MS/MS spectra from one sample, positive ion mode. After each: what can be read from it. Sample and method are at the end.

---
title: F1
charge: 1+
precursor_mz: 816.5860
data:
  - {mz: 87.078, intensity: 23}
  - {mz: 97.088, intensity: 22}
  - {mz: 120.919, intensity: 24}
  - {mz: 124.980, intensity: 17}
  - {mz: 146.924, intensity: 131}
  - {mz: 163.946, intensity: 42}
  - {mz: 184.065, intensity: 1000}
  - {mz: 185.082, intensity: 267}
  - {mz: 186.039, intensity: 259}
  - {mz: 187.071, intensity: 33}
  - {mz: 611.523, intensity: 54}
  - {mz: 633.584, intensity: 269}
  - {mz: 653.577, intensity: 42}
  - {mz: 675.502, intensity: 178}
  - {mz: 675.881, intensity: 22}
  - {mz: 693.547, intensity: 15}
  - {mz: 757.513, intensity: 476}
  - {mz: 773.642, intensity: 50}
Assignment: Ion formula probably C46H84NNaO7P+. This ion alone may not settle the call. (p = 0.70). Elutes at 27.8 min.

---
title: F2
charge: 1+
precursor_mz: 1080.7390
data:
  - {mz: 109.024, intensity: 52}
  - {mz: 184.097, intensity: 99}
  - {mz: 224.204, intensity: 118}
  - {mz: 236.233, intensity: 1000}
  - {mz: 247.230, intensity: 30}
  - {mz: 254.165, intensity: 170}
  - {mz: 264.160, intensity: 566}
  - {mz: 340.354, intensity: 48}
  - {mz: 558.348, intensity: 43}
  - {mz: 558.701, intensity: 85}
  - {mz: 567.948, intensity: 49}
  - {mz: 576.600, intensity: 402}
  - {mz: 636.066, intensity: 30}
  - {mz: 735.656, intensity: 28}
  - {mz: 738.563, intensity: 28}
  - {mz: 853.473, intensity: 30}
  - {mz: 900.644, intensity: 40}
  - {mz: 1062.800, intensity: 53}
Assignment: Ion formula probably C56H106NO18+. A better scan would help confirm this. Some main peaks are unassigned, so the spectrum may be mixed. Elutes at 27.8 min.

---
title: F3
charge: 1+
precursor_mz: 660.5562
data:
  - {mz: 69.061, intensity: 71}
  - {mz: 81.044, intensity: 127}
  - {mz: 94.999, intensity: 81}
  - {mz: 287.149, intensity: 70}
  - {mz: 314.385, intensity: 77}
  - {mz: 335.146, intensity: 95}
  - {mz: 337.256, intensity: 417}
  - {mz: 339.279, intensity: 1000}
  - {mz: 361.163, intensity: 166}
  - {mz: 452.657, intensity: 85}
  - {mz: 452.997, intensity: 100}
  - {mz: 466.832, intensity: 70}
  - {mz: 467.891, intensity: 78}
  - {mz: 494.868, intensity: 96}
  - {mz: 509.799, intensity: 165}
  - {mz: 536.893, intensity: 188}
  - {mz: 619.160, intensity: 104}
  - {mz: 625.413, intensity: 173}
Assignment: Ion formula probably C41H74NO5+. Some main peaks are unassigned, so the spectrum may be mixed. Elutes at 27.9 min.

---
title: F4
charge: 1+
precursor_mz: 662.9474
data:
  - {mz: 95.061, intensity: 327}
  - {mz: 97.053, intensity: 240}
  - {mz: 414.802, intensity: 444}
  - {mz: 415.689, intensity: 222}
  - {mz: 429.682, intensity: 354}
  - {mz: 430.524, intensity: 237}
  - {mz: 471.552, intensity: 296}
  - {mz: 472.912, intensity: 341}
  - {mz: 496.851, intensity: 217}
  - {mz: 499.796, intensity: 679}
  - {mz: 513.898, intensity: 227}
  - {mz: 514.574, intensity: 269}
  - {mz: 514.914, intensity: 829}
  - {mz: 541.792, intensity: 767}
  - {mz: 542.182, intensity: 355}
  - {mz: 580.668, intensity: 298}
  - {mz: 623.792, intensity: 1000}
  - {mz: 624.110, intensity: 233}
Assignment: Reads as inorganic or metal-containing ion. (p = 0.65). Elutes at 27.8 min.

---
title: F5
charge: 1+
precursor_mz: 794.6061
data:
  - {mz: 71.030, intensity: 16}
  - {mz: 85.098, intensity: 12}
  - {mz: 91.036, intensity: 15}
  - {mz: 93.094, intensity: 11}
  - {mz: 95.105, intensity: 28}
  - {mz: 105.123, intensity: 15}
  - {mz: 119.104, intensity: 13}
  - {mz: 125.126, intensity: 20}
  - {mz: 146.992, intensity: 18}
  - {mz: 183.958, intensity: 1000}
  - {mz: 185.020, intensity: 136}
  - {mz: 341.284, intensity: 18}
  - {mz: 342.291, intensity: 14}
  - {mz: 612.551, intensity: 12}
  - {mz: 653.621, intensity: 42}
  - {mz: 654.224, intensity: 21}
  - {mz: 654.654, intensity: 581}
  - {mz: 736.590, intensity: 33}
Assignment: Assigned ions: 654.654 C45H84NO+, 653.621 C45H81O2+, 185.020 C4H10O6P+. Ion formula probably C46H85NO7P+. Some main peaks are unassigned, so the spectrum may be mixed. Elutes at 27.8 min.

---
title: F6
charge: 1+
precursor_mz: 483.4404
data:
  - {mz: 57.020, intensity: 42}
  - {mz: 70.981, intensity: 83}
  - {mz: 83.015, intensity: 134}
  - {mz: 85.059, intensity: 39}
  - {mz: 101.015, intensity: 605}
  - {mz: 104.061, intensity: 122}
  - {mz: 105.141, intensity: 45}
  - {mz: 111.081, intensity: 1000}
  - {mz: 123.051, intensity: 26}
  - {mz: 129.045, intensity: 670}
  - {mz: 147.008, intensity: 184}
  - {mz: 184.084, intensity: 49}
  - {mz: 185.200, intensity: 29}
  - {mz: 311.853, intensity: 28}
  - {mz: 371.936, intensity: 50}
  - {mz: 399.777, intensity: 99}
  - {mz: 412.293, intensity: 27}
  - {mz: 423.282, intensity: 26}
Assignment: Ion formula C30H59O4+; adduct and structure open. A better scan would help confirm this. Elutes at 27.8 min.

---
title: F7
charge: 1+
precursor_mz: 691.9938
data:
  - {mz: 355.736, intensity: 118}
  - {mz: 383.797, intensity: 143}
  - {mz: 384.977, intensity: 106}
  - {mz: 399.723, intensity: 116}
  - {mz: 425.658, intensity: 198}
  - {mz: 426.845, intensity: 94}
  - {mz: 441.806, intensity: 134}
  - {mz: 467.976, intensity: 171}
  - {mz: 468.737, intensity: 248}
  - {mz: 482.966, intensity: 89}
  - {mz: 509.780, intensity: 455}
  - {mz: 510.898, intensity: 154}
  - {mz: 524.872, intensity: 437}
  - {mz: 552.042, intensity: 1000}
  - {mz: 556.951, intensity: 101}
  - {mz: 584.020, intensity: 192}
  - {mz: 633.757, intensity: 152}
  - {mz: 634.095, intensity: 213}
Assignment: Reads as inorganic or metal-containing ion. (p = 0.65). Elutes at 27.9 min.

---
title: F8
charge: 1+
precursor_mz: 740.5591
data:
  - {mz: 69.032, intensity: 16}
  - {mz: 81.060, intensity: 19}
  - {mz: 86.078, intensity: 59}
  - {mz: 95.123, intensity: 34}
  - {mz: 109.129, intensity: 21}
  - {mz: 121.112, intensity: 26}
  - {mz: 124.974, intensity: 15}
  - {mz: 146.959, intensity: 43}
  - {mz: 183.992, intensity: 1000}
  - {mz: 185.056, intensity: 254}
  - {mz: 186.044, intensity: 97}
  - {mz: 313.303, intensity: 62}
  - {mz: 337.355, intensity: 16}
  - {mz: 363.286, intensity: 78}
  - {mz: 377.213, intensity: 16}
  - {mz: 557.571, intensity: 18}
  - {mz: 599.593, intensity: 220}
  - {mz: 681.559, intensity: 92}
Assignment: Ion formula probably C42H79NO7P+. (p = 0.81). Elutes at 27.8 min.

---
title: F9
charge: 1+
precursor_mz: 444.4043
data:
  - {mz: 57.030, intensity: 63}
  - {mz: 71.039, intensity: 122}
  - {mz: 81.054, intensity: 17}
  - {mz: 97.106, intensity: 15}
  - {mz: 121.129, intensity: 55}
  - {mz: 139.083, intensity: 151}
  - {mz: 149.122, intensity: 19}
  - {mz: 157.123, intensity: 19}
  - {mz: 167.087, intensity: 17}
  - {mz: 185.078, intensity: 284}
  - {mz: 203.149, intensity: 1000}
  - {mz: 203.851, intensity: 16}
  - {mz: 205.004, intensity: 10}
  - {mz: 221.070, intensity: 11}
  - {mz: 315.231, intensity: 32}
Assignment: Ion formula probably C26H54NO4+. A better scan would help confirm this. Some main peaks are unassigned, so the spectrum may be mixed. Elutes at 27.8 min.

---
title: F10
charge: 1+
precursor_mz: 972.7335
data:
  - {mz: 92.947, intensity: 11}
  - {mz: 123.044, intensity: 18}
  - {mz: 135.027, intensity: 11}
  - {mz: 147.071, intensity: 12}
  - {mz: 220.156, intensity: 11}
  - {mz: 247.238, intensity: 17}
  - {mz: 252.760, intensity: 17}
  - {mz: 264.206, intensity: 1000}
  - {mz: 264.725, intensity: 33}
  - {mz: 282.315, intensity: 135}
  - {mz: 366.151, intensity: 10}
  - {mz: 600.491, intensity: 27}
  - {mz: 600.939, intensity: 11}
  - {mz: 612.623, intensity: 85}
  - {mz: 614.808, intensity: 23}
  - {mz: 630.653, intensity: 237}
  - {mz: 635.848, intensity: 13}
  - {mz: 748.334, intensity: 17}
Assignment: Ion formula probably C54H102NO13+. A better scan would help confirm this. Elutes at 27.8 min.

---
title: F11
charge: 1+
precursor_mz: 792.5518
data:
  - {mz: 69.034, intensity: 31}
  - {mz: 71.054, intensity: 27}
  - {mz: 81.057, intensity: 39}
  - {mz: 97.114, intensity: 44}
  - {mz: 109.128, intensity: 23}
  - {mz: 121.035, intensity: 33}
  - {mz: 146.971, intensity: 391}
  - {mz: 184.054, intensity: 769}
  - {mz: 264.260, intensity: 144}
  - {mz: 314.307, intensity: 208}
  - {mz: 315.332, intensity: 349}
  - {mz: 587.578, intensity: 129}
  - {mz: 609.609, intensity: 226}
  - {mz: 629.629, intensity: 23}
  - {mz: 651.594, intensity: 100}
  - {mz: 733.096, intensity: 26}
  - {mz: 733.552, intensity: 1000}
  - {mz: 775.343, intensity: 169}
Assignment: Ion formula probably C45H79NO8P+. A better scan would help confirm this. Elutes at 27.9 min.

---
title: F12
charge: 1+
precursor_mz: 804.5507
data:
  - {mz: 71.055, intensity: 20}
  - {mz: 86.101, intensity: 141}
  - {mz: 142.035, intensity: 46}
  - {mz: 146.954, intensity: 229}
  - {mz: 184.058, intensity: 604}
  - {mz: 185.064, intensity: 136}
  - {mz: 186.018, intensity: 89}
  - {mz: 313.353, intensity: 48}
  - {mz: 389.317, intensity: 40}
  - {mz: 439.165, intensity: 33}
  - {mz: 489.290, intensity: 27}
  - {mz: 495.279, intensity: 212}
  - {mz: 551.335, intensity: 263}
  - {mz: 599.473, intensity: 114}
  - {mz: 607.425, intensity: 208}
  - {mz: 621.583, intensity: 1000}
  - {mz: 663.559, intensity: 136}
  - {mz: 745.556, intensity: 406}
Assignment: Ion formula probably C46H79NO8P+. A better scan would help confirm this. Elutes at 27.9 min.

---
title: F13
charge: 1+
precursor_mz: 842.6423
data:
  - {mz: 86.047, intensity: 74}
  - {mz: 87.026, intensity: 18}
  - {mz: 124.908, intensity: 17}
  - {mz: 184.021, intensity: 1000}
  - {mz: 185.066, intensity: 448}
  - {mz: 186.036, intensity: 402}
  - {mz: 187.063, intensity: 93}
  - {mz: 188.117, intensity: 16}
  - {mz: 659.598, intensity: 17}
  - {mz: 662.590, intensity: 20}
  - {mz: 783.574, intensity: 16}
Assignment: Ion formula probably C47H90N2O8P+. The selected precursor is its M+1 isotope peak. Elutes at 27.9 min.

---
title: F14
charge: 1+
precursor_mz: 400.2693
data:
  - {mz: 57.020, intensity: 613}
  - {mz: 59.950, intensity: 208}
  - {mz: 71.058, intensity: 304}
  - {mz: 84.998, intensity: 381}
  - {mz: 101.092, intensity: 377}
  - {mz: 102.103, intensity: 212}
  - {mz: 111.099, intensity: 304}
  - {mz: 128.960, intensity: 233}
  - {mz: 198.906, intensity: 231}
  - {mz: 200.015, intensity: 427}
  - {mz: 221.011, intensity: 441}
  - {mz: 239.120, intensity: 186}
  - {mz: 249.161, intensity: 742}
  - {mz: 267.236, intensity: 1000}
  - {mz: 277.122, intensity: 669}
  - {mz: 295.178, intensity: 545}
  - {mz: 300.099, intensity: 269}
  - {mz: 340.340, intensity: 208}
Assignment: Ion formula probably C21H38NO6+. Some main peaks are unassigned, so the spectrum may be mixed. Elutes at 27.9 min.

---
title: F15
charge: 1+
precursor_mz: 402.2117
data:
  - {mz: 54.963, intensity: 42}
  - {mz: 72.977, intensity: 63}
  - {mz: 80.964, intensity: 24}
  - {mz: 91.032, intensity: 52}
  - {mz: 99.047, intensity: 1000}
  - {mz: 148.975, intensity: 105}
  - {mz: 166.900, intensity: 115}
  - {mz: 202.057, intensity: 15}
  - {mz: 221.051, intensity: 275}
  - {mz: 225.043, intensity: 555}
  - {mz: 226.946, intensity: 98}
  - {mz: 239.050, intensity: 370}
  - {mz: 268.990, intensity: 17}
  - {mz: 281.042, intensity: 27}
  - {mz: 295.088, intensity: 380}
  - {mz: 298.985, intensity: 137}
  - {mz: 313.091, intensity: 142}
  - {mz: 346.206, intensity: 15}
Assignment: Reads as siloxane background ion. A better scan would help confirm this. (p = 0.93). Elutes at 27.8 min.

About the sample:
Organism: Homo sapiens
Mass spectrometer: Orbitrap Eclipse
Material: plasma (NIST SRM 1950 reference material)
Method: MS/MS in quadrupole linear ion trap
Study: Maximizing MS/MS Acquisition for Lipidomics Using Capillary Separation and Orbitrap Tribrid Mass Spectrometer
